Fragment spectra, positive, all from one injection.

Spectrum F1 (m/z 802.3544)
strong (>30%): 361.0826 362.0881
medium (5-30%): 207.0897 263.0840 [C21H11+] 279.0734 306.0954 [C15H16NO6+] 333.0859 [C19H13N2O4+] 334.0953 363.0997 [C25H15O3+] 770.3356 771.3361 772.3332 802.3510 [precursor]
weak (<5%): 109.1014 110.0571 138.0550 170.9490 203.0751 208.1424 219.0926 222.0923 231.0303 233.9816 235.0845 249.0943 264.0789 277.1021 278.1376 307.1003 309.0811 [C11H17O10+] 379.0825 439.2704 454.2104 719.9312 743.6609 775.7960
Annotation?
Ion formula probably C43H52N3O12+. Retention time: 272 s.

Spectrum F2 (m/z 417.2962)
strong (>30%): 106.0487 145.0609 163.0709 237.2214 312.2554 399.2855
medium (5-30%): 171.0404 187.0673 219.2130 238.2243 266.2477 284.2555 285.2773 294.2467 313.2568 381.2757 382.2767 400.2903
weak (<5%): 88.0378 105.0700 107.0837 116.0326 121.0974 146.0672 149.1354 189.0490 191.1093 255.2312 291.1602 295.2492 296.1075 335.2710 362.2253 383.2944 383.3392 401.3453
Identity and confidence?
Ion formula probably C21H41N2O6+. A better scan would help confirm this. Retention time: 272 s.

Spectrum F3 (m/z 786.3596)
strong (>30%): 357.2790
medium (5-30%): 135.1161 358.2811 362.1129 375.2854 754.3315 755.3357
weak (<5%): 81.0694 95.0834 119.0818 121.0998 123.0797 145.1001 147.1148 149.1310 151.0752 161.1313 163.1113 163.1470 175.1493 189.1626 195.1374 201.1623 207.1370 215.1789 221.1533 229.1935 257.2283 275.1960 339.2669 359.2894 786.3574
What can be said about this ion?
Ion formula probably C43H52N3O11+. Retention time: 248 s.

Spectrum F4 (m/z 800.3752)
strong (>30%): 165.0898 [C10H13O2+] 362.1190 768.3481 [C43H50N3O10+ loss of CH4O] 769.3602 800.3698 [precursor]
medium (5-30%): 93.0716 95.0836 111.0435 [C6H7O2+] 121.0982 123.0792 [C8H11O+] 125.0929 135.1138 137.0901 147.0828 147.1171 [C11H15+] 149.0928 157.0993 161.0966 163.1105 [C11H15O+] 165.1335 177.1382 [C11H17N2+] 193.1256 205.1043 205.1275 217.1541 [C10H21N2O3+] 245.1458 291.1002 [C19H15O3+] 329.2119 [C24H27N+•] 346.0956 [C23H12N3O+] 347.0992 [C17H17NO7+•] 361.1034 [C20H15N3O4+•] 363.1196 389.2372 409.1935 [C32H25+] 467.1913 769.2863
What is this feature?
Likely formula C44H53N3O11 ([M+H]+, ion C44H54N3O11+). A better scan would help confirm this. Retention time: 252 s.
Possible structures for C44H53N3O11 [M+H]+ (probability): COC1C=COC2(C)COc3c(C)c(O)c4c(O)c(c5c(nc6cc(C)ccn65)c4c3C2=O)NC(=O)C(C)=CC=CC(C)C(O)C(C)C(O)C(C)C(OC(C)=O)C1C, p=0.14; something else, p=0.86

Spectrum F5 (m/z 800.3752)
strong (>30%): 413.2649 [C24H35N3O3+•] 768.3486
medium (5-30%): 151.0742 [C9H11O2+] 163.1107 [C11H15O+] 337.2542 347.1017 [C20H15N2O4+] 355.2618 [C24H35O2+] 362.1092 [C17H18N2O7+•] 373.2749 [C27H35N+•] 408.3130 [C27H40N2O+•] 414.2692 429.2324 [C18H37O11+] 447.2419 [C31H31N2O+] 769.3531 800.3771 [precursor]
weak (<5%): 93.0693 [C7H9+] 95.0851 [C7H11+] 107.0830 121.0987 133.1022 153.0907 159.0832 161.0965 179.1086 191.1039 199.1485 201.1321 332.0707 348.0944 356.2632 361.0970 363.1138 374.2717 448.2378 770.3605 771.3557
What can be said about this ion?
Ion formula probably C44H54N3O11+. A better scan would help confirm this. Retention time: 257 s.
Possible structures for C44H53N3O11 [M+H]+ (probability): COC1C=COC2(C)COc3c(C)c(O)c4c(O)c(c5c(nc6cc(C)ccn65)c4c3C2=O)NC(=O)C(C)=CC=CC(C)C(O)C(C)C(O)C(C)C(OC(C)=O)C1C, p=0.14; something else, p=0.86

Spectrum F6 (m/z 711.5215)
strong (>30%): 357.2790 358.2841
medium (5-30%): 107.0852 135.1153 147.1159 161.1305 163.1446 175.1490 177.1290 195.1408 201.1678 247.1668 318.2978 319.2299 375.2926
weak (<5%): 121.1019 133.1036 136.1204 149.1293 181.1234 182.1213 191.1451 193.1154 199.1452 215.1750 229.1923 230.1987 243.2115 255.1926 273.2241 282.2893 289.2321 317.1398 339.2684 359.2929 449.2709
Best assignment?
Fragments with one fitting formula: 147.1159 C11H15+, 107.0852 C8H11+. No confident formula. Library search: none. Retention time: 252 s.

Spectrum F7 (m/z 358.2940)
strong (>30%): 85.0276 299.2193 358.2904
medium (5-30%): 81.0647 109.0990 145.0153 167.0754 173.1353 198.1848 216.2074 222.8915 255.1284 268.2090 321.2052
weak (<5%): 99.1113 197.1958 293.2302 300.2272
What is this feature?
Mass differences fit C3H9N to 299.2193. Fragments with one fitting formula: 85.0276 C4H5O2+. Candidate ion formulas, none certain: C20H40NO4+ (score 0.47, explains 48%). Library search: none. Retention time: 245 s.

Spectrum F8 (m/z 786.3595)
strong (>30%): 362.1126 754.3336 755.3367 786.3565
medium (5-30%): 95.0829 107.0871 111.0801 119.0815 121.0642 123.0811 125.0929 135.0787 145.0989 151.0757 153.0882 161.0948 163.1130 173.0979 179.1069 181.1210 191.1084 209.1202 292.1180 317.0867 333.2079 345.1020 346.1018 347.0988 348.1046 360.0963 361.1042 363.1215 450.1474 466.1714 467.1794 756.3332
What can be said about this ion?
The ion is C43H52N3O11+. Retention time: 247 s.

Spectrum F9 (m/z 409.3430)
strong (>30%): 84.0800 [C5H10N+] 409.3419 [precursor]
medium (5-30%): 81.0699 [C6H9+] 95.0846 [C7H11+] 102.0890 109.0934 131.0008 147.1093 163.0823 219.0156 346.3190 347.3170 [C23H41NO+•] 362.0795 363.0370 365.2416 381.2453
weak (<5%): 79.0528 85.0647 [C5H9O+] 130.0773 135.1130 [C5H15N2O2+] 137.0578 149.1292 191.9943 203.1731 345.1678 346.2515 360.8347 371.1896 379.0905
Identity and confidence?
Likely formula C24H44N2O3 ([M+H]+, ion C24H45N2O3+). Likely class: Carboxylic acids and derivatives. A better scan would help confirm this. Retention time: 267 s.

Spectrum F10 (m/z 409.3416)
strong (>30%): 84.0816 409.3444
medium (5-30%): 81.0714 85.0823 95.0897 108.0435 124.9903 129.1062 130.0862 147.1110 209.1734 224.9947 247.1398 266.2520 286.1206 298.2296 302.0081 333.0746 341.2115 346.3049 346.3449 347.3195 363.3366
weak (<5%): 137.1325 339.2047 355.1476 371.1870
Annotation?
Fragments with one fitting formula: 130.0862 C6H12NO2+, 108.0435 C6H6NO+. No confident formula. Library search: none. Retention time: 268 s.

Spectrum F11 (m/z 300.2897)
strong (>30%): 282.2783 [C18H36NO+ loss of H2O]
medium (5-30%): 79.0530 [C6H7+] 83.0677 83.0846 [C6H11+] 84.0803 [C5H10N+] 86.0943 107.0855 [C8H11+] 119.0875 151.9779 163.0164 211.2030 237.2092 252.2746 265.2728 282.3192 283.2786 284.2913
weak (<5%): 285.1987 298.1400
What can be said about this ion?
Likely formula C18H37NO2 ([M+H]+, ion C18H38NO2+). Retention time: 269 s.

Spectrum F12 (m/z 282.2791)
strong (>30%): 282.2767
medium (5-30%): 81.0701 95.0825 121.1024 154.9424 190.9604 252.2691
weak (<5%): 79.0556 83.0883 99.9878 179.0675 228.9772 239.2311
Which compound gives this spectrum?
Ion formula probably C18H36NO+. Retention time: 266 s.

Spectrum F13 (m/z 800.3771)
strong (>30%): 362.1134 [C22H18O5+•] 413.2670 [C26H37O4+] 768.3467 [C43H50N3O10+ loss of CH4O]
medium (5-30%): 79.0519 95.0468 95.0850 [C7H11+] 105.0686 [C8H9+] 107.0850 [C8H11+] 121.0976 123.0802 [C8H11O+] 133.1000 [C10H13+] 151.0730 [C7H9N3O+•] 161.0946 [C11H13O+] 163.1112 [C11H15O+] 164.1121 183.1275 191.1046 [C10H13N3O+•] 297.1837 [C20H25O2+] 306.1222 [C18H16N3O2+] 334.1102 337.2420 347.1036 355.2574 [C19H35N2O4+] 361.0854 363.0892 363.1260 [C15H23O10+] 373.2712 [C24H37O3+] 408.3086 [C24H42NO4+] 414.2645 [C28H34N2O+•] 429.2264 [C25H33O6+] 447.2357 [C25H35O7+] 449.2391 695.3080 769.3479 770.3586 [C43H52N3O10+ loss of CH2O] 800.3721 [precursor]
Identity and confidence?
Ion formula probably C44H54N3O11+. A better scan would help confirm this. Retention time: 258 s.
Possible structures for C44H53N3O11 [M+H]+ (probability): COC1C=COC2(C)COc3c(C)c(O)c4c(O)c(c5c(nc6cc(C)ccn65)c4c3C2=O)NC(=O)C(C)=CC=CC(C)C(O)C(C)C(O)C(C)C(OC(C)=O)C1C, p=0.10; something else, p=0.90

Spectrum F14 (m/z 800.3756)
strong (>30%): 362.1118 [C20H16N3O4+] 768.3530 800.3766 [precursor]
medium (5-30%): 91.0517 97.0629 105.0705 107.0836 109.0632 [C5H7N3+•] 109.1002 [C8H13+] 119.0850 [C9H11+] 125.0966 137.0968 147.0800 [C10H11O+] 147.1177 149.0934 [C8H11N3+•] 159.1233 161.0958 [C11H13O+] 165.0857 [C5H13N2O4+] 177.1236 193.1202 205.1236 217.1585 [C15H21O+] 275.1989 [C18H27O2+] 291.1083 [C15H17NO5+•] 303.1022 [C8H19N2O10+] 306.1189 [C15H18N2O5+•] 311.1966 347.1084 [C16H17N3O6+•] 348.1059 [C17H18NO7+] 357.2782 [C24H37O2+] 360.1001 [C25H14NO2+] 361.0956 [C24H13N2O2+] 363.1219 [C22H19O5+] 400.1349 769.3596 770.3735
What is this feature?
Likely formula C44H53N3O11 ([M+H]+, ion C44H54N3O11+). Likely class: Macrolactams. Retention time: 252 s.
Possible structures for C44H53N3O11 [M+H]+ (probability): COC1C=COC2(C)COc3c(C)c(O)c4c(O)c(c5c(nc6cc(C)ccn65)c4c3C2=O)NC(=O)C(C)=CC=CC(C)C(O)C(C)C(O)C(C)C(OC(C)=O)C1C, p=0.22; CCC(=O)OC1C(C)C(O)C(C)C=CC=C(C)C(=O)Nc2c(O)c3c(O)c(C)c4c(c3c3nc5cc(C)ccn5c23)C(=O)C(C)(OC=CC(OC)C(C)C(O)C1C)O4 (in silico), p=0.03; something else, p=0.75

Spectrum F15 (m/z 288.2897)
strong (>30%): 270.2786 [C17H36NO+ loss of H2O] 288.2892 [precursor]
medium (5-30%): 133.0965 240.2698 271.2815
weak (<5%): 79.0520 81.0681 83.0845 [C6H11+] 95.0838 107.0841 109.1014 [C8H13+] 112.0529 121.1011 129.0704 144.9637 157.0980 185.1302 198.1285 201.8618 210.1229 226.2537 227.0700 227.9600 235.9633 238.1570 241.2763 252.2579 253.2721 264.0081 266.1326 269.1891 270.3121 271.1182
Best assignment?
Likely formula C17H37NO2 ([M+H]+, ion C17H38NO2+). Retention time: 258 s.

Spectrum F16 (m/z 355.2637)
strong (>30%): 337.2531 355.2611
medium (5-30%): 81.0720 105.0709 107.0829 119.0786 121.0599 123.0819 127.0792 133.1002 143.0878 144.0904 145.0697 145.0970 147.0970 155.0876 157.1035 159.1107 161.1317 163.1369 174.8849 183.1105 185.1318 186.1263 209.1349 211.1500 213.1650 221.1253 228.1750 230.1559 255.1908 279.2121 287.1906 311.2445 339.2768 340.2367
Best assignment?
Ion formula probably C24H35O2+. A better scan would help confirm this. Retention time: 257 s.

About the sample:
Species: Homo sapiens
Instrument: maXis
Material: feces
Extract: methanol-water (1:1)
Method: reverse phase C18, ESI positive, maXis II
Clinical group: liver cirrhosis
Dataset: twin study
